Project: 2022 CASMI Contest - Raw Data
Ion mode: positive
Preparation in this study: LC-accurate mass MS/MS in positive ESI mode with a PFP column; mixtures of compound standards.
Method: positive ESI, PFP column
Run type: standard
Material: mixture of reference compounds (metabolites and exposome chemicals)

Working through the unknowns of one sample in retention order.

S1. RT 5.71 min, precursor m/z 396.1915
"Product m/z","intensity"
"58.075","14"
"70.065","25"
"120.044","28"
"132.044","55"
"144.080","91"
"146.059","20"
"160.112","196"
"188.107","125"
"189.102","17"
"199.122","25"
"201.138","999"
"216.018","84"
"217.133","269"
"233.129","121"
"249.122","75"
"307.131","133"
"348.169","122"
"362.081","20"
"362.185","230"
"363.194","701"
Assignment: Ion C22H26N3O4+, likely [M+H]+ of C22H25N3O4; structure open.
Peak formulas, by exact mass: 307.131 C18H17N3O2+•; 249.122 C13H17N2O3+; 233.129 C13H17N2O2+; 217.133 C13H17N2O+; 201.138 C13H17N2+; 188.107 C12H14NO+; 160.112 C11H14N+; 144.080 C10H10N+; 132.044 C8H6NO+

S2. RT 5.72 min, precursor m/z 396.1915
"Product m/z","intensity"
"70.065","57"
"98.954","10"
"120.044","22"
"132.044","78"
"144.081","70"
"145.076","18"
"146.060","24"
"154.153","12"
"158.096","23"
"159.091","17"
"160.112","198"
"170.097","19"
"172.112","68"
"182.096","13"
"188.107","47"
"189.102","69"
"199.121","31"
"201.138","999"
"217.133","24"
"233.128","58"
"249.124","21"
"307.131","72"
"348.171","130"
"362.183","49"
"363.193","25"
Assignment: Best ion formula, uncertain: C22H26N3O4+.
Peak formulas, by exact mass: 348.171 C21H22N3O2+; 233.128 C13H17N2O2+; 201.138 C13H17N2+; 189.102 C11H13N2O+; 188.107 C12H14NO+; 172.112 C12H14N+; 160.112 C11H14N+; 144.081 C10H10N+; 132.044 C8H6NO+; 70.065 C4H8N+

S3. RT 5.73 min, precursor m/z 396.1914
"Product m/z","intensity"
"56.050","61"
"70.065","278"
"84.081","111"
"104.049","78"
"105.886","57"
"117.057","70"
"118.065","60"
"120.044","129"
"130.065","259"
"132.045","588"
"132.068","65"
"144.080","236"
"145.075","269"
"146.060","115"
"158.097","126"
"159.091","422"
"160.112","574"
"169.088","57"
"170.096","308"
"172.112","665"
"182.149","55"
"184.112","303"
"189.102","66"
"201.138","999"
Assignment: Best ion formula, uncertain: C22H26N3O4+.
Peak formulas, by exact mass: 201.138 C13H17N2+; 189.102 C11H13N2O+; 184.112 C13H14N+; 172.112 C12H14N+; 170.096 C12H12N+; 160.112 C11H14N+; 159.091 C10H11N2+; 158.097 C11H12N+; 146.060 C9H8NO+; 145.075 C9H9N2+; 144.080 C10H10N+; 132.045 C8H6NO+; 130.065 C9H8N+; 120.044 C7H6NO+; 118.065 C8H8N+; 104.049 C7H6N+; 84.081 C5H10N+; 70.065 C4H8N+; 56.050 C3H6N+

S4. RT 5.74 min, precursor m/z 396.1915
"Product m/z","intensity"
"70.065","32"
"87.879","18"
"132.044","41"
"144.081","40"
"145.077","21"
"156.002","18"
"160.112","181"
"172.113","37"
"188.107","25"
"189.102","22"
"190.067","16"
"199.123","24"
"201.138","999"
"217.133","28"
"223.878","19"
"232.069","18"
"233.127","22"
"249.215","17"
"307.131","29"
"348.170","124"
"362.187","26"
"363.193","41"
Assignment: Best ion formula, uncertain: C22H26N3O4+.
Peak formulas, by exact mass: 348.170 C21H22N3O2+; 201.138 C13H17N2+; 160.112 C11H14N+; 132.044 C8H6NO+

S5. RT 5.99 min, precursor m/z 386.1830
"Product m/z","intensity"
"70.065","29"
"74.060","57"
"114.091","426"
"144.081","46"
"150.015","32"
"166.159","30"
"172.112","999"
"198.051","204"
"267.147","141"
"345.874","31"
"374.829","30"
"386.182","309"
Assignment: [M+Na]+ of C22H25N3O2, probably Bucindolol, CC(C)(Cc1c[nH]c2ccccc12)NCC(O)COc1ccccc1C#N. Class: Indoles and derivatives.
Peak formulas, by exact mass: 386.182 C22H25N3NaO2+ (precursor); 267.147 C15H20N2NaO+; 172.112 C12H14N+; 144.081 C10H10N+; 114.091 C6H12NO+; 74.060 C3H8NO+
Candidates for C22H25N3O2 [M+Na]+, with the chance of each: Bucindolol, CC(C)(Cc1c[nH]c2ccccc12)NCC(O)COc1ccccc1C#N, p=83%; CC(C)(Cc1cc2ccccc2[nH]1)NCC(O)COc1ccccc1C#N, p=11%; none of these, p=6%

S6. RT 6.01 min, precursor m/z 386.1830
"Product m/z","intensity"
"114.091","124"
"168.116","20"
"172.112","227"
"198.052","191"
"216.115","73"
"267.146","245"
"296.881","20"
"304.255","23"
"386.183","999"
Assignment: [M+Na]+ of C22H25N3O2, probably Bucindolol, CC(C)(Cc1c[nH]c2ccccc12)NCC(O)COc1ccccc1C#N. Class: Indoles and derivatives.
Peak formulas, by exact mass: 386.183 C22H25N3NaO2+ (precursor); 267.146 C15H20N2NaO+; 216.115 C14H16O2+•; 198.052 C10H9NNaO2+; 172.112 C12H14N+; 114.091 C6H12NO+
Candidates for C22H25N3O2 [M+Na]+, with the chance of each: Bucindolol, CC(C)(Cc1c[nH]c2ccccc12)NCC(O)COc1ccccc1C#N, p=83%; CC(C)(Cc1cc2ccccc2[nH]1)NCC(O)COc1ccccc1C#N, p=11%; none of these, p=6%

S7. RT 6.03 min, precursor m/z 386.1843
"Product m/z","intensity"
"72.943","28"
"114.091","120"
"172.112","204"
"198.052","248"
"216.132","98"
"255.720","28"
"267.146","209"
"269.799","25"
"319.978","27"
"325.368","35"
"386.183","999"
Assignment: [M+Na]+ of C22H25N3O2, probably Bucindolol, CC(C)(Cc1c[nH]c2ccccc12)NCC(O)COc1ccccc1C#N.
Peak formulas, by exact mass: 386.183 C22H25N3NaO2+ (precursor); 267.146 C15H20N2NaO+; 198.052 C10H9NNaO2+; 172.112 C12H14N+; 114.091 C6H12NO+
Candidates for C22H25N3O2 [M+Na]+, with the chance of each: Bucindolol, CC(C)(Cc1c[nH]c2ccccc12)NCC(O)COc1ccccc1C#N, p=81%; CC(C)(Cc1cc2ccccc2[nH]1)NCC(O)COc1ccccc1C#N, p=11%; none of these, p=8%

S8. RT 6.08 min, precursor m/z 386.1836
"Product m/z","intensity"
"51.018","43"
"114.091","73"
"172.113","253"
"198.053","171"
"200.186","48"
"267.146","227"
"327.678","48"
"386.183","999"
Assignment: [M+Na]+ of C22H25N3O2, probably Bucindolol, CC(C)(Cc1c[nH]c2ccccc12)NCC(O)COc1ccccc1C#N. Class: Indoles and derivatives.
Peak formulas, by exact mass: 386.183 C22H25N3NaO2+ (precursor); 267.146 C15H20N2NaO+; 198.053 C10H9NNaO2+; 172.113 C12H14N+; 114.091 C6H12NO+
Candidates for C22H25N3O2 [M+Na]+, with the chance of each: Bucindolol, CC(C)(Cc1c[nH]c2ccccc12)NCC(O)COc1ccccc1C#N, p=82%; CC(C)(Cc1cc2ccccc2[nH]1)NCC(O)COc1ccccc1C#N, p=11%; none of these, p=7%

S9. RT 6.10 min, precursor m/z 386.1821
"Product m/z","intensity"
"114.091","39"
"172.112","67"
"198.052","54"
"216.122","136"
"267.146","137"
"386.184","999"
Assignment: The ion is C22H25N3NaO2+. A better scan would help confirm this.

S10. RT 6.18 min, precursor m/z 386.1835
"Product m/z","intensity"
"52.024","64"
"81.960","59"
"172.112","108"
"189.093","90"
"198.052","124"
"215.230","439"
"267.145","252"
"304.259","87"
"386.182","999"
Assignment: The ion is C22H25N3NaO2+.

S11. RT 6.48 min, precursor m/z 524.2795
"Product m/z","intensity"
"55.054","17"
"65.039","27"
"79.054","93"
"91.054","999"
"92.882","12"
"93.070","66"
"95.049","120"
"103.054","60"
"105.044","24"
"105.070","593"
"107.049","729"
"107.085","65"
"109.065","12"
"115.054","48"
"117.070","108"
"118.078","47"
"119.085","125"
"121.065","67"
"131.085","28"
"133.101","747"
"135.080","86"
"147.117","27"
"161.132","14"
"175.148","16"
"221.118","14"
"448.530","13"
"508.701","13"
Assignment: [M+Na]+ of C29H43NO4S, probably Avasimibe, CC(C)c1cc(C(C)C)c(CC(=O)NS(=O)(=O)Oc2c(C(C)C)cccc2C(C)C)c(C(C)C)c1. A better scan would help confirm this.
Peak formulas, by exact mass: 135.080 C9H11O+; 133.101 C10H13+; 121.065 C8H9O+; 119.085 C9H11+; 117.070 C9H9+; 115.054 C9H7+; 107.085 C8H11+; 107.049 C7H7O+; 105.070 C8H9+; 103.054 C8H7+; 95.049 C6H7O+; 93.070 C7H9+; 91.054 C7H7+ benzyl/tropylium; 79.054 C6H7+
Candidates for C29H43NO4S [M+Na]+, with the chance of each: Avasimibe, CC(C)c1cc(C(C)C)c(CC(=O)NS(=O)(=O)Oc2c(C(C)C)cccc2C(C)C)c(C(C)C)c1, p=78%; CCCc1cc(CCC)c(CC(=O)NS(=O)(=O)Oc2c(CCC)cccc2CCC)c(CCC)c1, p=5%; none of these, p=17%

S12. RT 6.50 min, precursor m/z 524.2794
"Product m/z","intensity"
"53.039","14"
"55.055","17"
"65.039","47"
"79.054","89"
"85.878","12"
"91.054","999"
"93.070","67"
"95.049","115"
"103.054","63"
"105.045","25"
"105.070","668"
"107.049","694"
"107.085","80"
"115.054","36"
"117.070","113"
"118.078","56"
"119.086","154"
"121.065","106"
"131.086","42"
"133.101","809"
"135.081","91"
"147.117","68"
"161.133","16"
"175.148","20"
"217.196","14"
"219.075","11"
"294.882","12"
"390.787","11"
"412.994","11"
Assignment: [M+Na]+ of C29H43NO4S, probably Avasimibe, CC(C)c1cc(C(C)C)c(CC(=O)NS(=O)(=O)Oc2c(C(C)C)cccc2C(C)C)c(C(C)C)c1. A better scan would help confirm this.
Peak formulas, by exact mass: 147.117 C11H15+; 135.081 C9H11O+; 133.101 C10H13+; 131.086 C10H11+; 121.065 C8H9O+; 119.086 C9H11+; 117.070 C9H9+; 107.085 C8H11+; 107.049 C7H7O+; 105.070 C8H9+; 103.054 C8H7+; 95.049 C6H7O+; 93.070 C7H9+; 91.054 C7H7+ benzyl/tropylium; 79.054 C6H7+; 65.039 C5H5+
Candidates for C29H43NO4S [M+Na]+, with the chance of each: Avasimibe, CC(C)c1cc(C(C)C)c(CC(=O)NS(=O)(=O)Oc2c(C(C)C)cccc2C(C)C)c(C(C)C)c1, p=78%; CCCc1cc(CCC)c(CC(=O)NS(=O)(=O)Oc2c(CCC)cccc2CCC)c(CCC)c1, p=5%; none of these, p=17%

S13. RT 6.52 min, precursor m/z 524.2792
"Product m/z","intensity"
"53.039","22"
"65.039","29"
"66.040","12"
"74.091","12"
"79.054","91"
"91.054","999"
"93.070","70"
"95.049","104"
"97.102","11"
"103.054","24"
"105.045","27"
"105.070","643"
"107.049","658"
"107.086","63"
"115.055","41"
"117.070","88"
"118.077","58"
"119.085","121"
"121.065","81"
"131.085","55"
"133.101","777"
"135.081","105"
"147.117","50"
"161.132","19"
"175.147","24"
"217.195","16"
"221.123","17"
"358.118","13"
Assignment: Tentatively Avasimibe, CC(C)c1cc(C(C)C)c(CC(=O)NS(=O)(=O)Oc2c(C(C)C)cccc2C(C)C)c(C(C)C)c1 (C29H43NO4S, [M+Na]+). Class: Prenol lipids. A better scan would help confirm this.
Peak formulas, by exact mass: 147.117 C11H15+; 135.081 C9H11O+; 133.101 C10H13+; 131.085 C10H11+; 121.065 C8H9O+; 119.085 C9H11+; 117.070 C9H9+; 115.055 C9H7+; 107.086 C8H11+; 107.049 C7H7O+; 105.070 C8H9+; 95.049 C6H7O+; 93.070 C7H9+; 91.054 C7H7+; 79.054 C6H7+
Candidates for C29H43NO4S [M+Na]+, with the chance of each: Avasimibe, CC(C)c1cc(C(C)C)c(CC(=O)NS(=O)(=O)Oc2c(C(C)C)cccc2C(C)C)c(C(C)C)c1, p=60%; CC(C)c1cc(C(C)C)c(C(C(N)=O)S(=O)(=O)Oc2c(C(C)C)cccc2C(C)C)c(C(C)C)c1, p=4%; CC(C)c1cc(C(C)C)c(CS(=O)(=O)NC(=O)Oc2c(C(C)C)cccc2C(C)C)c(C(C)C)c1, p=3%; none of these, p=33%

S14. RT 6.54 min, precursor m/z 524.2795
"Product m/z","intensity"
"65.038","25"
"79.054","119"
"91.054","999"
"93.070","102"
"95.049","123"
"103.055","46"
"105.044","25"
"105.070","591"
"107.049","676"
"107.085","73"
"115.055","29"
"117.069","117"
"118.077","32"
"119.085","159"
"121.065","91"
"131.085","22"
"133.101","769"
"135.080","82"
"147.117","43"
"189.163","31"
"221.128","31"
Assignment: [M+Na]+ of C29H43NO4S, probably Avasimibe, CC(C)c1cc(C(C)C)c(CC(=O)NS(=O)(=O)Oc2c(C(C)C)cccc2C(C)C)c(C(C)C)c1. A better scan would help confirm this.
Peak formulas, by exact mass: 147.117 C11H15+; 135.080 C9H11O+; 133.101 C10H13+; 121.065 C8H9O+; 119.085 C9H11+; 117.069 C9H9+; 107.085 C8H11+; 107.049 C7H7O+; 105.070 C8H9+; 103.055 C8H7+; 95.049 C6H7O+; 93.070 C7H9+; 91.054 C7H7+ benzyl/tropylium; 79.054 C6H7+
Candidates for C29H43NO4S [M+Na]+, with the chance of each: Avasimibe, CC(C)c1cc(C(C)C)c(CC(=O)NS(=O)(=O)Oc2c(C(C)C)cccc2C(C)C)c(C(C)C)c1, p=78%; CCCc1cc(CCC)c(CC(=O)NS(=O)(=O)Oc2c(CCC)cccc2CCC)c(CCC)c1, p=5%; none of these, p=17%

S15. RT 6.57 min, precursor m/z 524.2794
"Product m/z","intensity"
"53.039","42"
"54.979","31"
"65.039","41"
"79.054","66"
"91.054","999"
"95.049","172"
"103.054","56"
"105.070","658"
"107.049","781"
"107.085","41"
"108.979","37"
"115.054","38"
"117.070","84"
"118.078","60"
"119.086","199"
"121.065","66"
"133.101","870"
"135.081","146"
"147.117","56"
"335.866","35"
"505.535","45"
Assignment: [M+Na]+ of C29H43NO4S, probably Avasimibe, CC(C)c1cc(C(C)C)c(CC(=O)NS(=O)(=O)Oc2c(C(C)C)cccc2C(C)C)c(C(C)C)c1. Class: Prenol lipids. A better scan would help confirm this.
Peak formulas, by exact mass: 147.117 C11H15+; 135.081 C9H11O+; 133.101 C10H13+; 121.065 C8H9O+; 119.086 C9H11+; 117.070 C9H9+; 107.085 C8H11+; 107.049 C7H7O+; 105.070 C8H9+; 103.054 C8H7+; 95.049 C6H7O+; 91.054 C7H7+ benzyl/tropylium; 79.054 C6H7+; 65.039 C5H5+; 53.039 C4H5+
Candidates for C29H43NO4S [M+Na]+, with the chance of each: Avasimibe, CC(C)c1cc(C(C)C)c(CC(=O)NS(=O)(=O)Oc2c(C(C)C)cccc2C(C)C)c(C(C)C)c1, p=78%; CCCc1cc(CCC)c(CC(=O)NS(=O)(=O)Oc2c(CCC)cccc2CCC)c(CCC)c1, p=5%; none of these, p=17%

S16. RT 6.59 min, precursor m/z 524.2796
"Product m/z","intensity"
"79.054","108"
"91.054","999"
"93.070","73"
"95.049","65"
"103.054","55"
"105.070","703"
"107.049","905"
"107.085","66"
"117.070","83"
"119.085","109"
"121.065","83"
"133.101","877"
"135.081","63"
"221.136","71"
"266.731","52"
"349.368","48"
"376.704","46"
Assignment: [M+Na]+ of C29H43NO4S, probably Avasimibe, CC(C)c1cc(C(C)C)c(CC(=O)NS(=O)(=O)Oc2c(C(C)C)cccc2C(C)C)c(C(C)C)c1. Class: Prenol lipids. A better scan would help confirm this.
Peak formulas, by exact mass: 135.081 C9H11O+; 133.101 C10H13+; 121.065 C8H9O+; 119.085 C9H11+; 117.070 C9H9+; 107.085 C8H11+; 107.049 C7H7O+; 105.070 C8H9+; 103.054 C8H7+; 95.049 C6H7O+; 93.070 C7H9+; 91.054 C7H7+ benzyl/tropylium; 79.054 C6H7+
Candidates for C29H43NO4S [M+Na]+, with the chance of each: Avasimibe, CC(C)c1cc(C(C)C)c(CC(=O)NS(=O)(=O)Oc2c(C(C)C)cccc2C(C)C)c(C(C)C)c1, p=77%; CCCc1cc(CCC)c(CC(=O)NS(=O)(=O)Oc2c(CCC)cccc2CCC)c(CCC)c1, p=5%; none of these, p=18%

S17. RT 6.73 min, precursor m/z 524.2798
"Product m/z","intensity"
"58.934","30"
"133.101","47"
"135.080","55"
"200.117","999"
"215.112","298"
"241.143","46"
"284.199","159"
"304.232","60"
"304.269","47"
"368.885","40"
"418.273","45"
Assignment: [M+Na]+ of C29H43NO4S, probably Avasimibe, CC(C)c1cc(C(C)C)c(CC(=O)NS(=O)(=O)Oc2c(C(C)C)cccc2C(C)C)c(C(C)C)c1.
Peak formulas, by exact mass: 284.199 C17H27NNaO+; 241.143 C13H21O4+; 200.117 C12H17NaO+•; 135.080 C9H11O+; 133.101 C10H13+
Candidates for C29H43NO4S [M+Na]+, with the chance of each: Avasimibe, CC(C)c1cc(C(C)C)c(CC(=O)NS(=O)(=O)Oc2c(C(C)C)cccc2C(C)C)c(C(C)C)c1, p=80%; CCCc1cc(CCC)c(CC(=O)NS(=O)(=O)Oc2c(CCC)cccc2CCC)c(CCC)c1, p=5%; none of these, p=15%

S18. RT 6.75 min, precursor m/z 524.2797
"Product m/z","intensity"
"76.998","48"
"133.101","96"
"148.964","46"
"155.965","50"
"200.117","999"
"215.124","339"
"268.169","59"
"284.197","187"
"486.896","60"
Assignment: [M+Na]+ of C29H43NO4S, probably Avasimibe, CC(C)c1cc(C(C)C)c(CC(=O)NS(=O)(=O)Oc2c(C(C)C)cccc2C(C)C)c(C(C)C)c1. Class: Prenol lipids.
Peak formulas, by exact mass: 268.169 C18H22NO+; 200.117 C12H17NaO+•; 133.101 C10H13+
Candidates for C29H43NO4S [M+Na]+, with the chance of each: Avasimibe, CC(C)c1cc(C(C)C)c(CC(=O)NS(=O)(=O)Oc2c(C(C)C)cccc2C(C)C)c(C(C)C)c1, p=80%; CCCc1cc(CCC)c(CC(=O)NS(=O)(=O)Oc2c(CCC)cccc2CCC)c(CCC)c1, p=5%; none of these, p=15%
